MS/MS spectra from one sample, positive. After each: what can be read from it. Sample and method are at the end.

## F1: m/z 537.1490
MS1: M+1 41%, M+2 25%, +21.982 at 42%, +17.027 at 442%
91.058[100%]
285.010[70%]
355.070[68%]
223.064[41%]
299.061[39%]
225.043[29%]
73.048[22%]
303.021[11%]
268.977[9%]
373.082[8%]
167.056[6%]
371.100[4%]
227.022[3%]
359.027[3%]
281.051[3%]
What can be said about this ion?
Reads as siloxane background ion. Estimated probability 0.95. Retention 1.9 min.

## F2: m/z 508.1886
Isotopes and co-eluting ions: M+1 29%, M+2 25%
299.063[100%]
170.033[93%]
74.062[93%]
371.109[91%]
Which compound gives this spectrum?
Reads as siloxane background ion. A better scan would help confirm this. Estimated probability 0.93. Retention 1.9 min.

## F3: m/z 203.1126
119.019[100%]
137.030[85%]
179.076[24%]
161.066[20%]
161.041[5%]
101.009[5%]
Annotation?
Probably not a sample metabolite as such: magnesium adduct ion, MgC8H19O4+. Estimated probability 0.80. Retention 1.9 min.

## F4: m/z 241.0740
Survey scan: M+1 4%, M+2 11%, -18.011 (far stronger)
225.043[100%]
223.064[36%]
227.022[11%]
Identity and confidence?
Reads as siloxane background ion. Estimated probability 0.95. Retention 1.9 min.

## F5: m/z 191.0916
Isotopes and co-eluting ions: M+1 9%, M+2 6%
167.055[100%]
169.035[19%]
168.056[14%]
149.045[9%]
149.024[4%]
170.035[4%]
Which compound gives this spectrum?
Reads as siloxane background ion. Estimated probability 0.95. Retention 1.8 min.

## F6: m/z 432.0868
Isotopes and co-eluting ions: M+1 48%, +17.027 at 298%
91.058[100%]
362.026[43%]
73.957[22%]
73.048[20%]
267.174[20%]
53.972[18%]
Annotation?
Unassigned. Retention 1.8 min.

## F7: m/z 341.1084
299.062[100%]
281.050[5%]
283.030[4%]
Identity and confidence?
Reads as siloxane background ion. Estimated probability 0.95. Retention 1.9 min.

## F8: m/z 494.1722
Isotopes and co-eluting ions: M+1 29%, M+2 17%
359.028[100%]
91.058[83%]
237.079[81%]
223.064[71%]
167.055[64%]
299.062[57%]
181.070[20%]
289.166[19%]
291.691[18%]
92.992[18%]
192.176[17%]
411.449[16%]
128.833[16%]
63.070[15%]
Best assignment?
Reads as siloxane background ion. Estimated probability 0.95. Retention 1.9 min.

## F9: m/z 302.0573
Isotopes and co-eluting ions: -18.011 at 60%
302.060[100%] [C12H13N3NaO3S+ precursor]
226.043[58%] [C10H9N3NaS+ (C2H4O3 lost)]
224.064[38%]
126.903[12%]
Best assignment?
Tentative composition C12H13N3NaO3S+. Estimated probability 0.60. Retention 1.9 min.
Structure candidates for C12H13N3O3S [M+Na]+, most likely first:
  Fexinidazole, CSc1ccc(OCc2ncc([N+](=O)[O-])n2C)cc1 (0.30)
  other (0.70)

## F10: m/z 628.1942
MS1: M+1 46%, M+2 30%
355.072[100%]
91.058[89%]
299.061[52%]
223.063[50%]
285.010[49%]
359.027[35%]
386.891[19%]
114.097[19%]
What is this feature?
Reads as siloxane background ion. Estimated probability 0.95. Retention 1.9 min.

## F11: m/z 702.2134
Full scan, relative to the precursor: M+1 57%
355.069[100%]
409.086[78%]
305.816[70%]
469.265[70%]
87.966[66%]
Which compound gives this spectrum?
Reads as siloxane background ion. A better scan would help confirm this. Estimated probability 0.93. Retention 1.9 min.

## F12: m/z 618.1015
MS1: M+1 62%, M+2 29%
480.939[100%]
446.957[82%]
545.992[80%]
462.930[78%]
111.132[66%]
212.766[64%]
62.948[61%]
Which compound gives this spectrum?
Reads as inorganic or metal-containing ion. Estimated probability 0.65. Retention 1.9 min.

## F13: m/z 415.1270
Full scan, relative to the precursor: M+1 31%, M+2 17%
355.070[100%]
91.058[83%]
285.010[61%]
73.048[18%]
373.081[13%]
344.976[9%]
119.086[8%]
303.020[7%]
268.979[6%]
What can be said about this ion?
Reads as siloxane background ion. Estimated probability 0.95. Retention 1.9 min.

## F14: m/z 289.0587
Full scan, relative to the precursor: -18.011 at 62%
247.012[100%] [C8H8ClN2O5+ (C3H6 lost)]
229.001[91%] [C8H6ClN2O4+ (C3H8O lost)]
229.020[33%]
216.980[26%]
230.998[24%]
124.003[23%]
84.903[22%]
217.001[21%] [C7H6ClN2O4+ (C4H8O lost)]
253.730[21%]
53.933[17%]
Which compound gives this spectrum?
Tentative composition C11H14ClN2O5+. A better scan would help confirm this. Estimated probability 0.79. Retention 1.9 min.

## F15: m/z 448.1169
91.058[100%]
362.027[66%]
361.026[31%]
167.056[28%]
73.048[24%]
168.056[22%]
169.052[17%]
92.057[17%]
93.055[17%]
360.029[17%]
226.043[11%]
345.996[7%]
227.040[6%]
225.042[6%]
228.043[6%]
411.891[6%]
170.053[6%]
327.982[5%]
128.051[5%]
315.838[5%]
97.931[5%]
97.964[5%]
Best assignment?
Reads as metal adduct ion. Estimated probability 0.54. Retention 1.9 min.

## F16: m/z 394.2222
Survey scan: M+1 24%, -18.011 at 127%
209.117[100%] [C12H17O3+ (*C(C)(C)c1ccc(OCC(O)CO)cc1)]
135.081[40%] [C9H11O+]
370.655[13%]
287.786[11%]
53.910[10%]
What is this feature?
Likely Bisphenol A bis(2,3-dihydroxypropyl) ether, CC(C)(c1ccc(OCC(O)CO)cc1)c1ccc(OCC(O)CO)cc1 (C21H28O6, [M+NH4]+). Class: Benzene and substituted derivatives. Estimated probability 0.89. Retention 1.9 min.
Structure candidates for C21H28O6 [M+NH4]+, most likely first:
  Bisphenol A bis(2,3-dihydroxypropyl) ether, CC(C)(c1ccc(OCC(O)CO)cc1)c1ccc(OCC(O)CO)cc1 (0.89)
  CC(C)(c1ccc(OCCOCO)cc1)c1ccc(OCCOCO)cc1 (0.03)
  other (0.08)

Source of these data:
Sample origin: Homo sapiens
Acquired on: Thermo Scientific Q Exactive Orbitrap
Material: cerebrospinal fluid
Clinical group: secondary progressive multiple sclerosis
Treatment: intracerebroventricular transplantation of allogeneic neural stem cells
Method: lipidomics positive mode
Time: 6 months after transplantation
This injection: time group: FU6
Study: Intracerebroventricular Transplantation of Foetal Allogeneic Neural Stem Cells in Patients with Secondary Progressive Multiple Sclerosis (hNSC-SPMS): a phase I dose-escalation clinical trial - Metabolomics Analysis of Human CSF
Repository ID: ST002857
